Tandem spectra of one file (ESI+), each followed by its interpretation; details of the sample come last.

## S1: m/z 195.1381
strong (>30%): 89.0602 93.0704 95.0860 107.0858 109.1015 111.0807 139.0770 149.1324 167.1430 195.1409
Likely formula C12H18O2 ([M+H]+, ion C12H19O2+). Retention time: 255 s.
Peak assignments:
- 93.0704 C7H9+
- 95.0860 C7H11+
- 107.0858 C8H11+
- 109.1015 C8H13+
- 111.0807 C7H11O+
- 149.1324 C11H17+
- 167.1430 C11H19O+

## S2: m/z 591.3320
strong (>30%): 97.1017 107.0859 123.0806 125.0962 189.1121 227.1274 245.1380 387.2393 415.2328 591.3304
Low-mass fragments fit 107.0859 C8H11+, 97.1017 C7H13+. Retention time: 256 s.

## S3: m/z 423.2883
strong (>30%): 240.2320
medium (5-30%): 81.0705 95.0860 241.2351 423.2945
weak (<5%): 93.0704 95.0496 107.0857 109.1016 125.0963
Low-mass fragments fit 95.0860 C7H11+, 81.0705 C6H9+. Retention time: 256 s.

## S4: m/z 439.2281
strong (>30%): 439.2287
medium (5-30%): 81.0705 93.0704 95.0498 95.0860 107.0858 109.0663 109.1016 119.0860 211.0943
Likely formula C21H36O8 ([M+Na]+, ion C21H36NaO8+). This scan alone may not settle the call. Retention time: 255 s.
Peak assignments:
- 81.0705 C6H9+
- 93.0704 C7H9+
- 95.0498 C6H7O+
- 95.0860 C7H11+
- 107.0858 C8H11+
- 109.1016 C8H13+
- 119.0860 C9H11+
- 211.0943 C9H16NaO4+
- 439.2287 precursor

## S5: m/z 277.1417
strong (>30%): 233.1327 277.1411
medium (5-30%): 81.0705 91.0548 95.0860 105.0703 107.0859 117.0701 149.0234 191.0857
Low-mass fragments fit 117.0701 C9H9+, 107.0859 C8H11+, 105.0703 C8H9+, 95.0860 C7H11+, 91.0548 C7H7+, 81.0705 C6H9+. Commonly read as 91.0548 (benzyl or tropylium), though other structures fit. Retention time: 254 s.

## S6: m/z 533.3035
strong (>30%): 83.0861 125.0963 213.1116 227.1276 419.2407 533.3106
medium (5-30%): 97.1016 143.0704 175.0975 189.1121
Low-mass fragments fit 97.1016 C7H13+, 83.0861 C6H11+. Candidate ion formulas, none certain: C29H45N2O5S+, score 0.48; C25H45N2O10+, score 0.11. Retention time: 256 s.

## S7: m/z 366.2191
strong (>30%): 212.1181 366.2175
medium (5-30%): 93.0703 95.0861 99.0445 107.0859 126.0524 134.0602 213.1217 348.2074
Best ion formula, uncertain: C22H28N3O2+. Retention time: 255 s.
Peak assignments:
- 93.0703 C7H9+
- 95.0861 C7H11+
- 99.0445 C5H7O2+
- 107.0859 C8H11+
- 134.0602 C8H8NO+
- 212.1181 C13H14N3+
- 348.2074 C22H26N3O+
- 366.2175 precursor

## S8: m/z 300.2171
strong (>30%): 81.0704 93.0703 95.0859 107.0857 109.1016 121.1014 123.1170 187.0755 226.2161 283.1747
Best ion formula, uncertain: C16H30NO4+. Retention time: 254 s.

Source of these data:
Listed for the study as a whole: Homo sapiens, environmental samples
MS platform: Orbitrap (Q-Exactive)
Preparation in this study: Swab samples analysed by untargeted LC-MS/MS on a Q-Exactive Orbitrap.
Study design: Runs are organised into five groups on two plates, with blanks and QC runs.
Material: swab
Accession: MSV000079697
